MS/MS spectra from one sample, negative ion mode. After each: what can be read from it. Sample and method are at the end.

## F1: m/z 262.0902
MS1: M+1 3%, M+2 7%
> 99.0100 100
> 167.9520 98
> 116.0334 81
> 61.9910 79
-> Best ion formula, uncertain: C10H16NO7-. This ion alone may not settle the call. Estimated probability 0.66. RT = 6.4 min CE 30.
Peak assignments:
116.0334 C4H6NO3-
99.0100 C4H3O3-

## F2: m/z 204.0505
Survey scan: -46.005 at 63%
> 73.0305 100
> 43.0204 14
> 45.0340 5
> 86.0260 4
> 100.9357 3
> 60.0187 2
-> Best ion formula, uncertain: C7H10NO6-. Likely class: Carboxylic acids and derivatives. Estimated probability 0.83. RT = 6.4 min CE 30.
Peak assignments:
86.0260 C3H4NO2-
73.0305 C3H5O2-
45.0340 C2H5O-
43.0204 C2H3O-

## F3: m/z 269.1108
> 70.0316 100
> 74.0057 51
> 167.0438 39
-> The ion is C12H17N2O5-. A better scan would help confirm this. Some main peaks are unassigned, so the spectrum may be mixed. The spectrum may be mixed. RT = 6.4 min CE 30.

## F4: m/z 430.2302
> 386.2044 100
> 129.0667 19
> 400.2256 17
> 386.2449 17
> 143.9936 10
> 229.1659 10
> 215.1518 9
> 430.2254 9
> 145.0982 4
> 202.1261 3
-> Candidate ion formulas, none certain: C23H32N3O5- 0.09. The spectrum may be mixed. RT = 6.4 min CE 30.

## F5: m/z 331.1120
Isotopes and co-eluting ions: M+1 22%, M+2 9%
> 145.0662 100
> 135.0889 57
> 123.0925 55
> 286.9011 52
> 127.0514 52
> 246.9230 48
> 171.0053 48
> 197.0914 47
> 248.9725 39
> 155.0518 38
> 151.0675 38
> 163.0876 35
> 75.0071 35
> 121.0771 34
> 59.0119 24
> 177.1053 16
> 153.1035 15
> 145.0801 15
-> Candidate ion formulas, none certain: C17H19N2O3S- 0.12. By mass alone: 75.0071 C2H3O3-, 59.0119 C2H3O2-. RT = 6.4 min CE 30.

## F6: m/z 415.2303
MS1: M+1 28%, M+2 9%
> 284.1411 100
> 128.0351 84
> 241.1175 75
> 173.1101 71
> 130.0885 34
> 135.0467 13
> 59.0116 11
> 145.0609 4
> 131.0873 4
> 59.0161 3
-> [M-H]- of C17H32N6O6; a weak lead is Arg-Glu-Leu, CC(C)CC(NC(=O)C(CCC(=O)O)NC(=O)C(N)CCCN=C(N)N)C(=O)O or something close to it. Estimated probability 0.50. RT = 6.4 min CE 30.
Peak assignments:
284.1411 C16H18N3O2-
145.0609 C5H9N2O3-
135.0467 C8H7O2-
131.0873 C10H11-
130.0885 C6H12NO2-
128.0351 C5H6NO3-

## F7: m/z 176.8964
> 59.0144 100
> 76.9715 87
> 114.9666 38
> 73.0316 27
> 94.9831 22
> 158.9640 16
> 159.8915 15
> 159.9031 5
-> Reads as inorganic or metal-containing ion. Estimated probability 0.80. The spectrum may be mixed. RT = 6.5 min CE 30.

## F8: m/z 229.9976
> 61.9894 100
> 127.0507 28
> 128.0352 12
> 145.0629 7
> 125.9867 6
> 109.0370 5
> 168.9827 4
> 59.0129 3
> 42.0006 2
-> No confident match or formula. The spectrum may be mixed. RT = 6.5 min CE 30.

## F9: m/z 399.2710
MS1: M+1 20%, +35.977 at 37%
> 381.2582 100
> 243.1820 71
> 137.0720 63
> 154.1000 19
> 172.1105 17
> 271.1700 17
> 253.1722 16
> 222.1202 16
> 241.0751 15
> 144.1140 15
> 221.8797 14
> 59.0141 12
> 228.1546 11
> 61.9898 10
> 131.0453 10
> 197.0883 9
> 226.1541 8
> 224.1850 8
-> By mass alone: 59.0141 C2H3O2-. RT = 6.5 min CE 30.

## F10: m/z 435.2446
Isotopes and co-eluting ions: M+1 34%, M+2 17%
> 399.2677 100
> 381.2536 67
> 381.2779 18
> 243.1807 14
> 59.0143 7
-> Precursor loses HCl to 399.2677. By mass alone: 59.0143 C2H3O2-. RT = 6.5 min CE 30.

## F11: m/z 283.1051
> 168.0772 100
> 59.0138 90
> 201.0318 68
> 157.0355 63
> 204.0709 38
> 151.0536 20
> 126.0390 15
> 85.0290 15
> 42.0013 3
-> Best ion formula, uncertain: C11H15N4O5-. Estimated probability 0.57. The spectrum may be mixed. RT = 6.5 min CE 30.
Peak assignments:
168.0772 C7H10N3O2-
157.0355 C4H5N4O3-
126.0390 C2H8NO5-
85.0290 C4H5O2-
59.0138 C2H3O2-
Possible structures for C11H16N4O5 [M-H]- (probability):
Cn1cnc(CC(NC(=O)C(N)CC(=O)O)C(=O)O)c1 (in silico): 0.19
not listed: 0.81

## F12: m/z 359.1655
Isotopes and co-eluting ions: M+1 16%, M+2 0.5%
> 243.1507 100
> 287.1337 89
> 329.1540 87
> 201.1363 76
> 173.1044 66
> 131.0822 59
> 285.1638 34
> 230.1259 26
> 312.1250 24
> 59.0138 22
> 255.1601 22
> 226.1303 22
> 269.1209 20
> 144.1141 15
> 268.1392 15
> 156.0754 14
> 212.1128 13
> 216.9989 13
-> Ion C13H23N6O6-, likely [M-H]- of C13H24N6O6; structure open. Likely class: Polypeptides. Estimated probability 0.95. RT = 6.6 min CE 30.
Peak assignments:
329.1540 C12H21N6O5- loss of CH2O
287.1337 C11H19N4O5- loss of C2H4N2O
269.1209 C6H17N6O6- loss of C7H6
268.1392 C11H18N5O3- loss of C2H5NO3
230.1259 C8H16N5O3-
201.1363 C8H17N4O2-
173.1044 C6H13N4O2-
144.1141 C6H14N3O-
131.0822 C5H11N2O2-
59.0138 C2H3O2-

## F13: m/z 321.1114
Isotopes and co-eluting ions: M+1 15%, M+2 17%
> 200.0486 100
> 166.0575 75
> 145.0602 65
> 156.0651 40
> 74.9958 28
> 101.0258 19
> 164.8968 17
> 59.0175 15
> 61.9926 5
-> Best ion formula, uncertain: C20H17O4-. A better scan would help confirm this. Some main peaks are unassigned, so the spectrum may be mixed. RT = 6.6 min CE 30.

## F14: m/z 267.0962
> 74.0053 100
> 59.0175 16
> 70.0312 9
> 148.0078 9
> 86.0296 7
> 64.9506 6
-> Ion C10H16N2NaO5-, likely [M+Na-2H]- of C10H18N2O5; structure open. This ion alone may not settle the call. Estimated probability 0.73. The spectrum may be mixed. RT = 6.6 min CE 30.
Peak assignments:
70.0312 C3H4NO-

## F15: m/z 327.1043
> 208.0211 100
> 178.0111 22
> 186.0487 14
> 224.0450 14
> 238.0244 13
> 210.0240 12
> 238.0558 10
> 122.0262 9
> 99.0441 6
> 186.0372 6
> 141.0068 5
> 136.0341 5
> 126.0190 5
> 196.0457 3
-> No confident match or formula. RT = 6.7 min CE 30.

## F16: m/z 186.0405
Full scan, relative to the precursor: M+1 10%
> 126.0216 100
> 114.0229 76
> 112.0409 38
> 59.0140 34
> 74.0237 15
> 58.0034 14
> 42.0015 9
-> Best ion formula, uncertain: C7H8NO5-. A better scan would help confirm this. Some main peaks are unassigned, so the spectrum may be mixed. RT = 6.7 min CE 30.

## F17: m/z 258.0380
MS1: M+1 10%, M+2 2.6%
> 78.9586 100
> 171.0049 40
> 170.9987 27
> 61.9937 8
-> [M-H]- of C6H14NO8P; best candidate, uncertain: glycero-3-phosphoserine, NC(COP(=O)(O)OCC(O)CO)C(=O)O. A better scan would help confirm this. Estimated probability 0.59. RT = 6.7 min CE 30.
Peak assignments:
171.0049 C3H8O6P- loss of C3H5NO2
78.9586 O3P-
Possible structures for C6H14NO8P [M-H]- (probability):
glycero-3-phosphoserine, NC(COP(=O)(O)OCC(O)CO)C(=O)O: 0.59
NC(COP(=O)(O)OC(CO)CO)C(=O)O: 0.04
not listed: 0.37

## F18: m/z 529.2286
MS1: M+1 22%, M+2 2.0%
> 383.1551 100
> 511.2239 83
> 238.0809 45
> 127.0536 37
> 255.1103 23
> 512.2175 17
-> Best ion formula, uncertain: C20H33N8O9-. A better scan would help confirm this. Estimated probability 0.72. RT = 6.7 min CE 30.
Peak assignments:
511.2239 C20H31N8O8- loss of H2O
127.0536 C10H7-

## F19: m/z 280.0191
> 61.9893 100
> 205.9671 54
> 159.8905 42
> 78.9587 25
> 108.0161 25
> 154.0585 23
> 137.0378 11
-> The ion is C6H12NNaO8P-. This ion alone may not settle the call. Some main peaks are unassigned, so the spectrum may be mixed. RT = 6.7 min CE 30.

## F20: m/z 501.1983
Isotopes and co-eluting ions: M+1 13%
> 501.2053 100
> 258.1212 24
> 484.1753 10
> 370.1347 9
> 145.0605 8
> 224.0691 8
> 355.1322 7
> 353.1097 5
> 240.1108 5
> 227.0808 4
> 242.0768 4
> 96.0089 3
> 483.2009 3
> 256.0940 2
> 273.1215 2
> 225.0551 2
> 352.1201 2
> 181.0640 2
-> [M-H]- of C18H30N8O9; a weak lead is NC(=O)CCC(NC(=O)C(CCC(N)=O)NC(=O)C(CC(N)=O)NC(=O)C(N)CC(N)=O)C(=O)O or something close to it. Estimated probability 0.52. RT = 6.8 min CE 30.
Peak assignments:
501.2053 precursor
484.1753 C18H26N7O9- loss of NH3
352.1201 C9H18N7O8-
96.0089 C4H2NO2-
Possible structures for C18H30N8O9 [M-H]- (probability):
NC(=O)CCC(NC(=O)C(CCC(N)=O)NC(=O)C(CC(N)=O)NC(=O)C(N)CC(N)=O)C(=O)O: 0.37
not listed: 0.63

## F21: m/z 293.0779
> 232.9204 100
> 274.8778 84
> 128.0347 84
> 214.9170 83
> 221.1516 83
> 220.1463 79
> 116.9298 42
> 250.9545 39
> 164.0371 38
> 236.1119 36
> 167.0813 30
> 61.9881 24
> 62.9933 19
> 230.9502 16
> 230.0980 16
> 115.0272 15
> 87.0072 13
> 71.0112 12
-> Precursor loses C5H7NO3 to 164.0371. By mass alone: 87.0072 C3H3O3-. The spectrum may be mixed. RT = 6.8 min CE 30.

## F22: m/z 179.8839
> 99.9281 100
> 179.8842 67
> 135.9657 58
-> Reads as inorganic or metal-containing ion. A better scan would help confirm this. Estimated probability 0.72. The spectrum may be mixed. RT = 6.8 min CE 30.

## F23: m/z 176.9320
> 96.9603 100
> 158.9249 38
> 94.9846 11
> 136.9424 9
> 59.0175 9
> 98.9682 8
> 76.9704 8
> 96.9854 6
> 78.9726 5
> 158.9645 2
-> Reads as inorganic or metal-containing ion. Estimated probability 0.80. RT = 6.8 min CE 30.

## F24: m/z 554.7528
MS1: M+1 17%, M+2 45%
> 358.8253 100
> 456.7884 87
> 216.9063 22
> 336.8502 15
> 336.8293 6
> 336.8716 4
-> Reads as inorganic or metal-containing ion. Estimated probability 0.80. RT = 6.8 min CE 30.

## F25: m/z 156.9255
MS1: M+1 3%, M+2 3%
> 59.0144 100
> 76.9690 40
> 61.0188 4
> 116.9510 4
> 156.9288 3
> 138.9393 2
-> Precursor loses SO3 to 76.9690. RT = 6.8 min CE 30.

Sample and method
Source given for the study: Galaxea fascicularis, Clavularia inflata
Instrument: ABI Sciex 6600 TripleTOF
Run details: time: 72 h; material: whole coral holobiont; method: HILIC, negative mode; treatment: control (27 °C); chromatography: HILIC; ACQUITY UPLC BEH Amide (100 x 2.1mm,1.7um)
Project: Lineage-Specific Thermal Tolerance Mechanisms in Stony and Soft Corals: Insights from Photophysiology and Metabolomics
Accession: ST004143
